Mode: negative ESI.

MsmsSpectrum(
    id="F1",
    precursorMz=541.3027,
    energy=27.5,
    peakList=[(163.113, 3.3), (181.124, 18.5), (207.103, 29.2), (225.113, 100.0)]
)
Best ion formula, uncertain: C28H45O10-.
Peaks:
181.124 = C11H17O2-
207.103 = C12H15O3-
225.113 = C12H17O4-

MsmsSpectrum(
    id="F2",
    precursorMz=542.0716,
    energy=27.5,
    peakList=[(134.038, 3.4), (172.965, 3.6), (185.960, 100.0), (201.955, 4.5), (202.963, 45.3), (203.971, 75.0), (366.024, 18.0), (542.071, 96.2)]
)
Reads as inorganic or metal-containing ion.

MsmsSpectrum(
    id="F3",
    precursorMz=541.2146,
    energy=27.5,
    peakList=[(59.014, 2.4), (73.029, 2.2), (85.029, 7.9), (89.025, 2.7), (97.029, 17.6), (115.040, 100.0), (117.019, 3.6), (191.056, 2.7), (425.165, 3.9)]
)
Ranked ion formulas (unconfirmed): C22H37O15- (100% of fragment height); C23H33N4O11- (100% of fragment height). Under C22H37O15-: peaks explained: 115.040 C5H7O3-, 97.029 C5H5O2-, 85.029 C4H5O2-.

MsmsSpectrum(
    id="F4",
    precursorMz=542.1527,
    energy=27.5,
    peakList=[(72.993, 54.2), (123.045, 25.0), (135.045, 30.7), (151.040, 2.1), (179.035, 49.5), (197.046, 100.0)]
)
Low-mass fragments fit 123.045 C7H7O2-, 72.993 C2HO3-.

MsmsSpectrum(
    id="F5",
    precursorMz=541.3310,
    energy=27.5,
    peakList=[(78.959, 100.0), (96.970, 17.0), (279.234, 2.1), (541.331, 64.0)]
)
Ion C29H50O7P-, likely [M-H]- of C29H51O7P; structure open.
Peaks:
78.959 = O3P-
96.970 = H2O4P-
541.331 = precursor

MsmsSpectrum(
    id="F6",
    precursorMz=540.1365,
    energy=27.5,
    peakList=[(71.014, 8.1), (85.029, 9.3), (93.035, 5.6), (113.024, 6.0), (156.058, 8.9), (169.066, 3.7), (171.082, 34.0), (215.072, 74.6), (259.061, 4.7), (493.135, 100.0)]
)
Ranked ion formulas (unconfirmed): C23H26NO14- (97% of fragment height). Top candidate: [M-H]- of C23H27NO14. Under C23H26NO14-: peaks explained: 259.061 C14H11O5-, 215.072 C13H11O3-, 171.082 C12H11O-, 113.024 C5H5O3-, 93.035 C6H5O-, 85.029 C4H5O2-, 71.014 C3H3O2-.

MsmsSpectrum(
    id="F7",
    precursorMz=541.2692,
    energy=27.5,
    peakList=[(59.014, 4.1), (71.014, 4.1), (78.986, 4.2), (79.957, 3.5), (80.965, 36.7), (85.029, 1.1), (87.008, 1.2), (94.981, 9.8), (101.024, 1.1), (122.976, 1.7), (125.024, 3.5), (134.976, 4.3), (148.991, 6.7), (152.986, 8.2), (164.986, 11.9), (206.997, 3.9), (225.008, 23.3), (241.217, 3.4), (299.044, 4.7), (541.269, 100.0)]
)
A weak lead: SQMG 15:0, C24H46O11S, [M-H]-.
Peaks:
59.014 = C2H3O2-
71.014 = C3H3O2-
78.986 = CH3O2S-
80.965 = HO3S-
94.981 = CH3O3S-
122.976 = C2H3O4S-
125.024 = C6H5O3-
134.976 = C3H3O4S-
148.991 = C4H5O4S-
152.986 = C3H5O5S-
164.986 = C4H5O5S-
206.997 = C6H7O6S-
225.008 = C6H9O7S-
241.217 = C15H29O2-
299.044 = C9H15O9S-
541.269 = precursor

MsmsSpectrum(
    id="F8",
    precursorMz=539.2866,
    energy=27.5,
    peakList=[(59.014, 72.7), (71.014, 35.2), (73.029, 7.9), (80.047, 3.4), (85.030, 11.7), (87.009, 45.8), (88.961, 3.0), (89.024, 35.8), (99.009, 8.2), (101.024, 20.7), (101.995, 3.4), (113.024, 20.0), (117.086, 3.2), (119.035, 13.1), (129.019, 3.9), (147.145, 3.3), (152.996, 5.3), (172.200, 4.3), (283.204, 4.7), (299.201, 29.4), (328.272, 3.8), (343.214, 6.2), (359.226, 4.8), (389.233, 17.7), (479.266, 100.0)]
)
Ion C28H43O10-, likely [M+CH3COO]- of C26H40O8; structure open.
Peaks:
59.014 = C2H3O2-
71.014 = C3H3O2-
73.029 = C3H5O2-
85.030 = C4H5O2-
87.009 = C3H3O3-
89.024 = C3H5O3-
99.009 = C4H3O3-
101.024 = C4H5O3-
113.024 = C5H5O3-
119.035 = C4H7O4-
299.201 = C20H27O2-
389.233 = C23H33O5- (loss of C5H10O5)
479.266 = C26H39O8- (loss of C2H4O2)

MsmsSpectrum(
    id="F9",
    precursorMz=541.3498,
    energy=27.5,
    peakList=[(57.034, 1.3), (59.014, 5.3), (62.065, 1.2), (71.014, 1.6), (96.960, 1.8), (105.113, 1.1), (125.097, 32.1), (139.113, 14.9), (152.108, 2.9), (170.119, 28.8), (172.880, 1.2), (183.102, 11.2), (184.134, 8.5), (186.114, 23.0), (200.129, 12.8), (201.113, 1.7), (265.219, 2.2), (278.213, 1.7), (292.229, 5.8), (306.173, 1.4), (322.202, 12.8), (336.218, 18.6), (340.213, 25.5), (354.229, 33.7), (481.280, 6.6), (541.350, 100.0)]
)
Best ion formula, uncertain: C28H49N2O8-.
Peaks:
59.014 = C2H3O2-
71.014 = C3H3O2-
125.097 = C8H13O-
139.113 = C9H15O-
152.108 = C9H14NO-
170.119 = C9H16NO2-
183.102 = C10H15O3-
184.134 = C10H18NO2-
186.114 = C9H16NO3-
200.129 = C10H18NO3-
201.113 = C10H17O4-
278.213 = C17H28NO2-
292.229 = C18H30NO2-
322.202 = C18H28NO4-
336.218 = C19H30NO4-
340.213 = C18H30NO5-
354.229 = C19H32NO5- (loss of C9H17NO3)
481.280 = C26H41O8- (loss of C2H8N2)
541.350 = precursor

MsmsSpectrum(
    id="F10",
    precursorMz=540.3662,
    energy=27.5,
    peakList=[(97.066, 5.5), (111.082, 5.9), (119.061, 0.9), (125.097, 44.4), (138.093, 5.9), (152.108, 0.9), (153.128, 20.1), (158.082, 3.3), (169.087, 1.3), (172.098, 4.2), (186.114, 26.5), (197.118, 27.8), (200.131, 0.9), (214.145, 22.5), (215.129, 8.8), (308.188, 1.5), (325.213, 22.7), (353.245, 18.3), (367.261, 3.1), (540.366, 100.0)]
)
Ranked ion formulas (unconfirmed): C28H50N3O7- (97% of fragment height). Low-mass fragments fit 172.098 C8H14NO3-, 153.128 C10H17O-, 138.093 C8H12NO-, 125.097 C8H13O-, 111.082 C7H11O-, 97.066 C6H9O-.

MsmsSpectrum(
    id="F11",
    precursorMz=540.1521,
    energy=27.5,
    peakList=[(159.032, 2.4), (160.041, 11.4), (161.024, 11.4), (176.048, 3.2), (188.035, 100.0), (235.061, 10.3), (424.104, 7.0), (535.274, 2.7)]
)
Ranked ion formulas (unconfirmed): C27H26NO11- (91% of fragment height). Top candidate: [M-H]- of C27H27NO11. Under C27H26NO11-: peaks explained: 424.104 C22H18NO8-, 235.061 C12H11O5-, 188.035 C10H6NO3-, 161.024 C9H5O3-, 160.041 C9H6NO2-.

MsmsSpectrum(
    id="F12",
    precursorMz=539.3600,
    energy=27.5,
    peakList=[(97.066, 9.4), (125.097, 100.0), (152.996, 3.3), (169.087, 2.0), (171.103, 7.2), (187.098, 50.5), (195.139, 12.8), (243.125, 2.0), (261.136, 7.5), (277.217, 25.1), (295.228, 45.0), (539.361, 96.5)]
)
Best ion formula, uncertain: C30H51O8-.
Peaks:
97.066 = C6H9O-
125.097 = C8H13O-
171.103 = C9H15O3-
187.098 = C9H15O4-
195.139 = C12H19O2-
277.217 = C18H29O2-
295.228 = C18H31O3-
539.361 = precursor

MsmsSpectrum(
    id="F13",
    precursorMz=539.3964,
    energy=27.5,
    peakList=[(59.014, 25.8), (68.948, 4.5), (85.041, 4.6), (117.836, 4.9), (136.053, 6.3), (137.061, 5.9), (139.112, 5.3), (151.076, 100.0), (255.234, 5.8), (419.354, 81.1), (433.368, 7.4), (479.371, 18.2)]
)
Ranked ion formulas (unconfirmed): C31H55O7- (77% of fragment height); C32H51N4O3- (82% of fragment height). Under C31H55O7-: assigned ions: 433.368 C28H49O3-, 419.354 C27H47O3-, 255.234 C16H31O2-, 151.076 C9H11O2-, 139.112 C9H15O-, 137.061 C8H9O2-, 59.014 C2H3O2-.

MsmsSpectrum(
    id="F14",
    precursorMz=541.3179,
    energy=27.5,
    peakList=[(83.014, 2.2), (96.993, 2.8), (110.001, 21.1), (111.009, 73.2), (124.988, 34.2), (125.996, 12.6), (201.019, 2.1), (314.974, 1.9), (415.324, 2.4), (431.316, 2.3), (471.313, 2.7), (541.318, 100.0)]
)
Ranked ion formulas (unconfirmed): C32H45O7- (88% of fragment height). Top candidate: [M-H]- of C32H46O7. Low-mass fragments fit 111.009 C5H3O3-.

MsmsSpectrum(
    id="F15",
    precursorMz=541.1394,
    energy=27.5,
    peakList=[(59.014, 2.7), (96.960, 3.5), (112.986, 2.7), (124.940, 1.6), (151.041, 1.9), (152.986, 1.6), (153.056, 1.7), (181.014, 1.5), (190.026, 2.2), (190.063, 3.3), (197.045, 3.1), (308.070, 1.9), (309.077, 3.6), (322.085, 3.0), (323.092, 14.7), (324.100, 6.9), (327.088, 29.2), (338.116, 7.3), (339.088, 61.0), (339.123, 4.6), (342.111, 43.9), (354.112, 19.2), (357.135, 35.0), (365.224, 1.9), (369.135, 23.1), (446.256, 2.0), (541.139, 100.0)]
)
Ranked ion formulas (unconfirmed): C25H25N4O8S- (95% of fragment height).

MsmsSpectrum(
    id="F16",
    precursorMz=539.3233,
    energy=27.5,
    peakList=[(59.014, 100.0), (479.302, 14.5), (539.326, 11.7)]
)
Best ion formula, uncertain: C29H47O9-.
Peaks:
59.014 = C2H3O2-
479.302 = C27H43O7- (loss of C2H4O2)
539.326 = precursor

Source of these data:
Species named by the depositors: Coptis chinensis
Acquired on: Q Exactive
Title: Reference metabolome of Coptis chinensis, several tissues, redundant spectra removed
